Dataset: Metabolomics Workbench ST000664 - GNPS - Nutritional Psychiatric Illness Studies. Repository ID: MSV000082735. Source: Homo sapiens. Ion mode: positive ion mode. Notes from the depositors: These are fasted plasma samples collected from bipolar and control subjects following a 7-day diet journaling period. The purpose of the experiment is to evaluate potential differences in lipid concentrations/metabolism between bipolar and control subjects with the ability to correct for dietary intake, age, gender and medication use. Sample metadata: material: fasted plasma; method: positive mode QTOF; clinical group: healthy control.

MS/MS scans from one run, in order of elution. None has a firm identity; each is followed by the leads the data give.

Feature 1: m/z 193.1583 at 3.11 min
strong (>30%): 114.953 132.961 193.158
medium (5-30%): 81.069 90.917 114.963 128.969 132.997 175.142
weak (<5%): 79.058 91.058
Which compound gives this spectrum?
Best ion formula, uncertain: C13H21O+. May be an in-source fragment.

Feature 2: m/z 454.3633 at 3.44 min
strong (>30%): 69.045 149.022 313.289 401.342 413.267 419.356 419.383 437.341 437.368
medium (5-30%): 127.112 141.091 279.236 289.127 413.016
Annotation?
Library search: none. No formula scored well. Neutral losses: NH3 to 437.341. Small ions: 69.045 C3H5N2+.

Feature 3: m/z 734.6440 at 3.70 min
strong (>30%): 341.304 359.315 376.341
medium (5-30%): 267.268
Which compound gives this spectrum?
A weak lead: MG 18:0, C21H42O4, [2M+NH4]+. Another ion of the same compound would help confirm this.

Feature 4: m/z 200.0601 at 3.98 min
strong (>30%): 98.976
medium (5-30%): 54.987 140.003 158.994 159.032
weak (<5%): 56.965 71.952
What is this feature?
Probably not a sample metabolite as such: calcium adduct ion, CaC7H14NO3+.

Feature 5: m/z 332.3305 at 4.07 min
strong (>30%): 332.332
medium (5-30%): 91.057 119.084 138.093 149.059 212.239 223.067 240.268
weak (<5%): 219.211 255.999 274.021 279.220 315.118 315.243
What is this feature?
Best ion formula, uncertain: C23H42N+. This spectrum alone may not be enough to confirm it.

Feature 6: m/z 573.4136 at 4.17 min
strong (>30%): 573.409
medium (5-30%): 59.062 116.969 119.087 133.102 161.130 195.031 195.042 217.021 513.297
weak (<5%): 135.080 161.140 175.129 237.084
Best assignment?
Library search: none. No formula scored well. Small ions: 161.140 C6H17N4O+, 133.102 C10H13+, 119.087 C9H11+.

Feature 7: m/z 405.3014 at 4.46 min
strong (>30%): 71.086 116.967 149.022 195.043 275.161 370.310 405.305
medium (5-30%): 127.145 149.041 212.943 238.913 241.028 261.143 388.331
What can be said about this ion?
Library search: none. No formula scored well. Small ions: 71.086 C5H11+.

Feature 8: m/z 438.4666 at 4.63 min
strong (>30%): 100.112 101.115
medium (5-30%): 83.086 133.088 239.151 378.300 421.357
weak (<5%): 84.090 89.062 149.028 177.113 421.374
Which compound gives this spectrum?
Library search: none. No formula scored well. Small ions: 100.112 C6H14N+, 83.086 C6H11+.

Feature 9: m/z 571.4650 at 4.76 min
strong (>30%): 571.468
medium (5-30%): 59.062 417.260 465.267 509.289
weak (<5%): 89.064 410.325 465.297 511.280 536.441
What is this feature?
Ion formula C32H63N2O6+; adduct and structure open. Another ion of the same compound would help confirm this.

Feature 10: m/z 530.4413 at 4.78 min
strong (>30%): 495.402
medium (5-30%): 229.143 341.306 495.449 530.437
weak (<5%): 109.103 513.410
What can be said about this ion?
Fragments: 495.402 C30H55O5+, 341.306 C21H41O3+, 229.143 C12H21O4+. Best ion formula, uncertain: C30H60NO6+.

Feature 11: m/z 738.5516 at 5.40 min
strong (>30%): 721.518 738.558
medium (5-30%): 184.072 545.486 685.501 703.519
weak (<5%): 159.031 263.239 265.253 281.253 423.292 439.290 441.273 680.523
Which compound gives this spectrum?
Peaks explained: 703.519 C42H71O8+, 685.501 C42H69O7+. Best ion formula, uncertain: C42H76NO9+.

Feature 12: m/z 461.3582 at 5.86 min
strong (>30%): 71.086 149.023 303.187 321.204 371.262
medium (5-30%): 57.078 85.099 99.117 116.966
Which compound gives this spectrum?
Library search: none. No formula scored well. Small ions: 99.117 C7H15+, 71.086 C5H11+.

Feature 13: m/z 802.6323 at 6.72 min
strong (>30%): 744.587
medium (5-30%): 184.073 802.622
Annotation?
Peaks explained: 744.587 C42H83NO7P+, 184.073 C5H15NO4P+. C45H89NO8P+; most likely C45H88NO8P as [M+H]+. No structure assigned.

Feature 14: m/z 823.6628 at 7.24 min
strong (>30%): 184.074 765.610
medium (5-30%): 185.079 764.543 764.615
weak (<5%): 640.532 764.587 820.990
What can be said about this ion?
Best ion formula, uncertain: C46H93N2NaO6P+.

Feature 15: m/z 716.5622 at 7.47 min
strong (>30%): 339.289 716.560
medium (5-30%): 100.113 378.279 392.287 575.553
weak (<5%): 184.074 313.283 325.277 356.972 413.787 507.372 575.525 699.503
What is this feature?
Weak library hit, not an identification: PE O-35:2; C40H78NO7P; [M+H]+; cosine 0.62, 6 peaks. No formula scored well. Small ions: 100.113 C6H14N+.
